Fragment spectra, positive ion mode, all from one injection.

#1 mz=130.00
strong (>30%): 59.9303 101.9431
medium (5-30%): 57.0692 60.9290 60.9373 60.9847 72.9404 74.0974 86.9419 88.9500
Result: Reads as inorganic or metal-containing ion. A better scan would help confirm this. Confidence 0.78. Observed at 726 s.

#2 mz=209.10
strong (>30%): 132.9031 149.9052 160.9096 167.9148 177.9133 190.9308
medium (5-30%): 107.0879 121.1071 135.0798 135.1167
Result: Reads as inorganic or metal-containing ion. Confidence 0.80. Observed at 727 s.

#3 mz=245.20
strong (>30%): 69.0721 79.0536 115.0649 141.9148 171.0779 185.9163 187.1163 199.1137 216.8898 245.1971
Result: Reads as inorganic or metal-containing ion. A better scan would help confirm this. Confidence 0.78. Observed at 727 s.

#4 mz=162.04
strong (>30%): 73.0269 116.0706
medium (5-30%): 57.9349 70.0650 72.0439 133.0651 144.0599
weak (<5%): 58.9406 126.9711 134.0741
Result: Unassigned. Observed at 727 s.

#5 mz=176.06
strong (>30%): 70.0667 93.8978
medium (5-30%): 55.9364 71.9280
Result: Reads as inorganic or metal-containing ion. A better scan would help confirm this. Confidence 0.78. Observed at 727 s.

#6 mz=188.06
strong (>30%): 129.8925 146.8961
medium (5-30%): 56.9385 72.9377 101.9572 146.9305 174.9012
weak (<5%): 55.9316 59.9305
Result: Reads as inorganic or metal-containing ion. Confidence 0.80. Observed at 727 s.

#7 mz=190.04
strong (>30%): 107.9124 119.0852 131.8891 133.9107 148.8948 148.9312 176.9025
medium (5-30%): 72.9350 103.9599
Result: Reads as inorganic or metal-containing ion. A better scan would help confirm this. Confidence 0.78. Observed at 728 s.

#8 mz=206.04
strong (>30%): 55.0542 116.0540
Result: Reads as inorganic or metal-containing ion. A better scan would help confirm this. Confidence 0.78. Observed at 728 s.

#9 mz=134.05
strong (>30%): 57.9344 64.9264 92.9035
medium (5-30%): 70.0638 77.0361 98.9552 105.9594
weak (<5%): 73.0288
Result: Reads as inorganic or metal-containing ion. Confidence 0.80. Observed at 728 s.

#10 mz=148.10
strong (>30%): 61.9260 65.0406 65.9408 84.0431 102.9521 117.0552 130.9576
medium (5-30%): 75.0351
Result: Reads as inorganic or metal-containing ion. A better scan would help confirm this. Confidence 0.78. Observed at 728 s.

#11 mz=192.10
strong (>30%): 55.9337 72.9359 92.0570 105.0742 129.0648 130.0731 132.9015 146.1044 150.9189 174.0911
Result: Reads as inorganic or metal-containing ion. A better scan would help confirm this. Confidence 0.78. Observed at 728 s.

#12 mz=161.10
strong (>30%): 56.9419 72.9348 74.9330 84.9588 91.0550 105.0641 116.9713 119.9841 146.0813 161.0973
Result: Reads as inorganic or metal-containing ion. A better scan would help confirm this. Confidence 0.78. Observed at 728 s.

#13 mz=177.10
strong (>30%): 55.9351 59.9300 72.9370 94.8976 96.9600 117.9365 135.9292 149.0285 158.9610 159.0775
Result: Reads as inorganic or metal-containing ion. A better scan would help confirm this. Confidence 0.78. Observed at 728 s.

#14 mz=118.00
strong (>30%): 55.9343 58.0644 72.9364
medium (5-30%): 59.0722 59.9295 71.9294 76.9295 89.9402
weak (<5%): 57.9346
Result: Reads as inorganic or metal-containing ion. Confidence 0.80. Observed at 729 s.

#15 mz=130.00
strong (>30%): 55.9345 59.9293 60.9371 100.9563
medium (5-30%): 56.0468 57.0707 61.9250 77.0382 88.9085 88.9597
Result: Reads as inorganic or metal-containing ion. Confidence 0.80. Observed at 729 s.

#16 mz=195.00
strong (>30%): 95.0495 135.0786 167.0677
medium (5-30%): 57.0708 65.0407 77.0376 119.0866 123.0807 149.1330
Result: Unknown. Observed at 729 s.

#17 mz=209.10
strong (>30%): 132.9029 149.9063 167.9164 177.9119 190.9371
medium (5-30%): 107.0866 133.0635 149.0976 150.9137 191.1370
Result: Reads as inorganic or metal-containing ion. Confidence 0.80. Observed at 729 s.

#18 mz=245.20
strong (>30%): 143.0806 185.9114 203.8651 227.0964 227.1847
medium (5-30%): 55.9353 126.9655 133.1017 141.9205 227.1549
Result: Reads as inorganic or metal-containing ion. A better scan would help confirm this. Confidence 0.78. Observed at 729 s.

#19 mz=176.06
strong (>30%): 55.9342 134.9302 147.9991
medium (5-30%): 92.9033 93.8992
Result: Reads as inorganic or metal-containing ion. A better scan would help confirm this. Confidence 0.78. Observed at 730 s.

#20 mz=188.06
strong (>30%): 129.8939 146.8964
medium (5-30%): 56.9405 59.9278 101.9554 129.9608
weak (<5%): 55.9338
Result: Reads as inorganic or metal-containing ion. Confidence 0.80. Observed at 730 s.

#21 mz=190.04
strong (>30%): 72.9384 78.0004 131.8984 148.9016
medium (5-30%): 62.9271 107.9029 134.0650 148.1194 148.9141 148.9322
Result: Reads as inorganic or metal-containing ion. Confidence 0.80. Observed at 730 s.

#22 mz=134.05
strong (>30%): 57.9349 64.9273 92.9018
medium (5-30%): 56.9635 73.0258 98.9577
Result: Reads as inorganic or metal-containing ion. A better scan would help confirm this. Confidence 0.78. Observed at 730 s.

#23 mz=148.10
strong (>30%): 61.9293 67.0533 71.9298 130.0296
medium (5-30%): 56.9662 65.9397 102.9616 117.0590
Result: Reads as inorganic or metal-containing ion. A better scan would help confirm this. Confidence 0.78. Observed at 730 s.

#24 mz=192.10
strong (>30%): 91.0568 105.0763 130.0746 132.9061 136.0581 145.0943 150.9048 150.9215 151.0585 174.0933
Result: Reads as inorganic or metal-containing ion. A better scan would help confirm this. Confidence 0.78. Observed at 730 s.

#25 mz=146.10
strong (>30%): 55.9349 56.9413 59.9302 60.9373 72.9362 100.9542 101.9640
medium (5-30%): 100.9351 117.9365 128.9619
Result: Reads as inorganic or metal-containing ion. Confidence 0.80. Observed at 731 s.

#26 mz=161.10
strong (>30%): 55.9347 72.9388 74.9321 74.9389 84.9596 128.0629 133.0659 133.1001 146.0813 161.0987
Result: Reads as inorganic or metal-containing ion. A better scan would help confirm this. Confidence 0.78. Observed at 731 s.

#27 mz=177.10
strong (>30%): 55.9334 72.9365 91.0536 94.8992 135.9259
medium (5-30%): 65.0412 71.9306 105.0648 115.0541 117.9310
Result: Reads as inorganic or metal-containing ion. A better scan would help confirm this. Confidence 0.78. Observed at 731 s.

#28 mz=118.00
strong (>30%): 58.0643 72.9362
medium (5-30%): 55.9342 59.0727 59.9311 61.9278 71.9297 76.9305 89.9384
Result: Reads as inorganic or metal-containing ion. Confidence 0.80. Observed at 731 s.

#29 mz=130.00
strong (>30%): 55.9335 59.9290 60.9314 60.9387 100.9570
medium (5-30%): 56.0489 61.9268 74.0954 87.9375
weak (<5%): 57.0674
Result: Reads as inorganic or metal-containing ion. Confidence 0.80. Observed at 731 s.

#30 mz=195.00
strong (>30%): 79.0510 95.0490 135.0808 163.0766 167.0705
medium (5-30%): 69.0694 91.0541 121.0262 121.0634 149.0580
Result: No annotation. Observed at 731 s.

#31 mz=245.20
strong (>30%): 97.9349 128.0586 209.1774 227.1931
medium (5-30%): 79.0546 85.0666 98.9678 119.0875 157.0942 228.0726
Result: No annotation. Observed at 732 s.

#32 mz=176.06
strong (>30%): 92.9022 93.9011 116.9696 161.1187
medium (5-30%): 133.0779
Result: Reads as inorganic or metal-containing ion. A better scan would help confirm this. Confidence 0.78. Observed at 732 s.

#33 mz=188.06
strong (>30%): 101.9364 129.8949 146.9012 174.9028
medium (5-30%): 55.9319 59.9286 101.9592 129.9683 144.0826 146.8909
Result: Reads as inorganic or metal-containing ion. A better scan would help confirm this. Confidence 0.78. Observed at 732 s.

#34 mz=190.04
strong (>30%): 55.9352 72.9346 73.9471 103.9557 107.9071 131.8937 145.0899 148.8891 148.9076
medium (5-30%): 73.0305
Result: Reads as inorganic or metal-containing ion. A better scan would help confirm this. Confidence 0.78. Observed at 732 s.

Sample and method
Species: Mus musculus
MS platform: ABI Sciex 5600 TripleTOF
Study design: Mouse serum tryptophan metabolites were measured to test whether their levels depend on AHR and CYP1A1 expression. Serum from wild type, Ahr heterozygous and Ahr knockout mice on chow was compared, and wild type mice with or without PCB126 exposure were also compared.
Run details: material: serum; treatment: PCB126; genotype: wild type; chromatography: Reversed phase; ACQUITY UPLC BEH C18 (100 x 2.1mm,1.7um)
Dataset: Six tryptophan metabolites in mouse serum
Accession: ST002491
